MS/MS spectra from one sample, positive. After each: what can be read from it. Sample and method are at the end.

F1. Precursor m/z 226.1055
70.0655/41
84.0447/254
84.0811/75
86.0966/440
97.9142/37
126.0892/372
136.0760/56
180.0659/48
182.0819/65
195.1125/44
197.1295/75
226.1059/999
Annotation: Low-mass fragments fit 86.0966 C5H12N+, 84.0811 C5H10N+, 84.0447 C4H6NO+, 70.0655 C4H8N+. Often a marker: 86.0966 (leucine or isoleucine immonium), 84.0811 (lysine or pipecolate immonium), 84.0447 (glutamate or glutamine fragment); isomers are possible. No formula scored well. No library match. tR 0.6 min.

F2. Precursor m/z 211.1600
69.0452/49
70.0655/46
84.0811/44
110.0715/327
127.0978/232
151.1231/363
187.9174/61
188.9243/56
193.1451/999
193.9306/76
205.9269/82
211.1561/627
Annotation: No formula scored well. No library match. tR 0.7 min.

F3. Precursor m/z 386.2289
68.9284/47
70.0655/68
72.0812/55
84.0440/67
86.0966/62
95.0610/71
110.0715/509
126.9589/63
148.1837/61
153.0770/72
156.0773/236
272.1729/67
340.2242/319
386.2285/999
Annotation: Best ion formula, uncertain: C18H32N3O6+. tR 1.5 min.
Peak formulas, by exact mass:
386.2285 C18H32N3O6+ (precursor)
340.2242 C17H30N3O4+
156.0773 C6H10N3O2+
110.0715 C5H8N3+
95.0610 C5H7N2+
86.0966 C5H12N+
84.0440 C4H6NO+
72.0812 C4H10N+
70.0655 C4H8N+

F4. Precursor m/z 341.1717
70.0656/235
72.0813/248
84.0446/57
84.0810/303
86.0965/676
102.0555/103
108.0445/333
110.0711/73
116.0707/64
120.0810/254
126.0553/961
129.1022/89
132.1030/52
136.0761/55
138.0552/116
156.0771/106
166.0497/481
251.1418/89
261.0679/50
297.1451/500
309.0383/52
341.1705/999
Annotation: Low-mass fragments fit 138.0552 C7H8NO2+, 136.0761 C8H10NO+, 126.0553 C6H8NO2+, 120.0810 C8H10N+, 116.0707 C5H10NO2+, 110.0711 C5H8N3+, 108.0445 C6H6NO+, 102.0555 C4H8NO2+, 86.0965 C5H12N+, 84.0810 C5H10N+, 84.0446 C4H6NO+, 72.0813 C4H10N+, 70.0656 C4H8N+. Often a marker: 120.0810 (phenylalanine immonium), 86.0965 (leucine or isoleucine immonium), 84.0810 (lysine or pipecolate immonium); isomers are possible. Tentative formulas, best first: C17H21N6O2+ 0.20. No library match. tR 2.1 min.

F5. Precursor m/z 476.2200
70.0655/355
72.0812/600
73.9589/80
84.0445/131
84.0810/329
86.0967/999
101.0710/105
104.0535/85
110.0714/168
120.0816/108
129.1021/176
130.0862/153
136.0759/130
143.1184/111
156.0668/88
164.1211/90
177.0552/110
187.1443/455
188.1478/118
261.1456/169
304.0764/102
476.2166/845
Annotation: Low-mass fragments fit 143.1184 C7H15N2O+, 136.0759 C8H10NO+, 120.0816 C8H10N+, 110.0714 C5H8N3+, 101.0710 C4H9N2O+, 86.0967 C5H12N+, 84.0810 C5H10N+, 84.0445 C4H6NO+, 72.0812 C4H10N+, 70.0655 C4H8N+. Often a marker: 110.0714 (histidine immonium), 86.0967 (leucine or isoleucine immonium), 84.0810 (lysine or pipecolate immonium); isomers are possible. No formula scored well. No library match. tR 2.2 min.

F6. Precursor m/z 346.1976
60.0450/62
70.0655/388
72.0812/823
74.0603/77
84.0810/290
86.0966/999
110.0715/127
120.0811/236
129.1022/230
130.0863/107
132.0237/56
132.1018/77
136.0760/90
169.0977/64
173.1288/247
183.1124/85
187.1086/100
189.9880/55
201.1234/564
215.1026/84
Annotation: [M+H]+ of C15H27N3O6; a weak lead is Leu-Asp-Val, CC(C)CC(N)C(=O)NC(CC(=O)O)C(=O)NC(C(=O)O)C(C)C or something close to it. tR 2.3 min.
Peak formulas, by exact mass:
215.1026 C9H15N2O4+
201.1234 C9H17N2O3+
187.1086 C8H15N2O3+
183.1124 C9H15N2O2+
173.1288 C8H17N2O2+
169.0977 C8H13N2O2+
136.0760 C8H10NO+
132.1018 C6H14NO2+
130.0863 C6H12NO2+
129.1022 C6H13N2O+
120.0811 C8H10N+
110.0715 C5H8N3+
86.0966 C5H12N+
84.0810 C5H10N+
74.0603 C3H8NO+
72.0812 C4H10N+
70.0655 C4H8N+
60.0450 C2H6NO+

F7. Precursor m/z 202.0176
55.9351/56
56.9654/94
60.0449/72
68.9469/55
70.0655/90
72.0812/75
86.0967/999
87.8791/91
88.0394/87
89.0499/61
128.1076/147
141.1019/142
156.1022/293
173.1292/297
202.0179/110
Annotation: Low-mass fragments fit 88.0394 C3H6NO2+, 60.0449 C2H6NO+. No formula scored well. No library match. tR 2.3 min.

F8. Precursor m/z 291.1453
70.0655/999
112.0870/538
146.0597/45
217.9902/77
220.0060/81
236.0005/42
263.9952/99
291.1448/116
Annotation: Tentative formulas, best first: C14H19N4O3+ 0.57. If right, neutral C14H18N4O3, [M+H]+. Under C14H19N4O3+: peaks explained: 146.0597 C9H8NO+, 112.0870 C5H10N3+, 70.0655 C4H8N+. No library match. tR 2.3 min.

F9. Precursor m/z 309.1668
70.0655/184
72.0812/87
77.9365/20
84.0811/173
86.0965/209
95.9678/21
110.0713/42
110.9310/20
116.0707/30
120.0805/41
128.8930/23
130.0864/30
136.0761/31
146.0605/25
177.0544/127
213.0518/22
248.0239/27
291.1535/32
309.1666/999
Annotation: Best ion formula, uncertain: C12H25N2O7+. This spectrum alone may not be enough to confirm it. tR 2.3 min.
Peak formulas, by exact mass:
309.1666 C12H25N2O7+ (precursor)
177.0544 C10H9O3+
146.0605 C9H8NO+
136.0761 C8H10NO+
130.0864 C6H12NO2+
120.0805 C8H10N+
116.0707 C5H10NO2+
86.0965 C5H12N+
84.0811 C5H10N+
72.0812 C4H10N+
70.0655 C4H8N+
Candidates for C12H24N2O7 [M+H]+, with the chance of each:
fructosyl-lysine, NC(CCCCNCC(=O)C(O)C(O)C(O)CO)C(=O)O: 41%
not listed: 59%

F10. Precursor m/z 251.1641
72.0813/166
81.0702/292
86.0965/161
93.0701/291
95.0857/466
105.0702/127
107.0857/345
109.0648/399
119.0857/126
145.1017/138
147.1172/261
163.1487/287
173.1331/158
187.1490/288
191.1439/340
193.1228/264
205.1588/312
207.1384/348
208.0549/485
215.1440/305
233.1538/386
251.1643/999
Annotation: Precursor loses H2O to 233.1538, 2 H2O to 215.1440, CH2O2 to 205.1588, C2H4O2 to 191.1439. Low-mass fragments fit 173.1331 C13H17+, 163.1487 C12H19+, 147.1172 C11H15+, 145.1017 C11H13+, 119.0857 C9H11+, 107.0857 C8H11+, 105.0702 C8H9+, 95.0857 C7H11+, 93.0701 C7H9+, 86.0965 C5H12N+, 81.0702 C6H9+, 72.0813 C4H10N+. Often a marker: 86.0965 (leucine or isoleucine immonium); isomers are possible. No formula scored well. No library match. tR 2.3 min.

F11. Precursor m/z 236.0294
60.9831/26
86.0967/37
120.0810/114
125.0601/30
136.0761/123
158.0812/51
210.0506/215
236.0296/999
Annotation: No formula scored well. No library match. tR 2.4 min.

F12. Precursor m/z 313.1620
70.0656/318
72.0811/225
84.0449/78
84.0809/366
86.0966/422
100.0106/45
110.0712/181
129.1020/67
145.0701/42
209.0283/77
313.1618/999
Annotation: Low-mass fragments fit 110.0712 C5H8N3+, 86.0966 C5H12N+, 84.0809 C5H10N+, 84.0449 C4H6NO+, 72.0811 C4H10N+, 70.0656 C4H8N+. Often a marker: 110.0712 (histidine immonium), 86.0966 (leucine or isoleucine immonium), 84.0809 (lysine or pipecolate immonium); isomers are possible. Tentative formulas, best first: C12H21N6O4+ 0.22. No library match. tR 2.4 min.

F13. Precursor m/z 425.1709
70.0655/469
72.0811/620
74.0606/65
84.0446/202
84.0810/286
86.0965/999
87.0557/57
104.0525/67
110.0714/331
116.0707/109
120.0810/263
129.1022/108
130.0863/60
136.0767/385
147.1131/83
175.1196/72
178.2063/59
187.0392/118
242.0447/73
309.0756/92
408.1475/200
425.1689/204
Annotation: Low-mass fragments fit 147.1131 C6H15N2O2+, 130.0863 C6H12NO2+, 120.0810 C8H10N+, 116.0707 C5H10NO2+, 110.0714 C5H8N3+, 87.0557 C3H7N2O+, 86.0965 C5H12N+, 84.0810 C5H10N+, 84.0446 C4H6NO+, 74.0606 C3H8NO+, 72.0811 C4H10N+, 70.0655 C4H8N+. Often a marker: 120.0810 (phenylalanine immonium), 110.0714 (histidine immonium), 86.0965 (leucine or isoleucine immonium); isomers are possible. Tentative formulas, best first: C21H27ClN4NaO2+ 0.16. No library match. tR 2.5 min.

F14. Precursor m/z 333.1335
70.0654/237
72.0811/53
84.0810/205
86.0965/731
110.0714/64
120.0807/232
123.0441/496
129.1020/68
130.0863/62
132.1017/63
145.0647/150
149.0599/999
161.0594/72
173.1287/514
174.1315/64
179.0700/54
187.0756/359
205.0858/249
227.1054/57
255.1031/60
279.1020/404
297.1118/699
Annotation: Precursor loses 2 H2O to 297.1118, 3 H2O to 279.1020, C6H10O4 to 187.0756. Low-mass fragments fit 120.0807 C8H10N+, 110.0714 C5H8N3+, 86.0965 C5H12N+, 84.0810 C5H10N+, 72.0811 C4H10N+, 70.0654 C4H8N+. Often a marker: 120.0807 (phenylalanine immonium), 86.0965 (leucine or isoleucine immonium), 84.0810 (lysine or pipecolate immonium); isomers are possible. Tentative formulas, best first: C10H27N2O6P2+ 0.09. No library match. tR 2.6 min.

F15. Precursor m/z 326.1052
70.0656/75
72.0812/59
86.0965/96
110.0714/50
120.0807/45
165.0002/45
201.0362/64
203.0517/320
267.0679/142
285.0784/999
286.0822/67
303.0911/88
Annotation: Tentative formulas, best first: C15H20NO5S+ 0.73. If right, neutral C15H19NO5S, [M+H]+. Under C15H20NO5S+: fragments: 285.0784 C13H17O5S+, 267.0679 C13H15O4S+, 203.0517 C12H11OS+, 201.0362 C12H9OS+, 165.0002 C8H5O2S+, 120.0807 C8H10N+, 86.0965 C5H12N+, 72.0812 C4H10N+, 70.0656 C4H8N+. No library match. tR 2.7 min.

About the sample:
Source: Mus musculus
Mass spectrometer: Q Exactive
Method: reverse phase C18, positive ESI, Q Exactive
Extract: methanol-water (1:1)
Dataset: ABX 3D Mouse Plates 1-16
Repository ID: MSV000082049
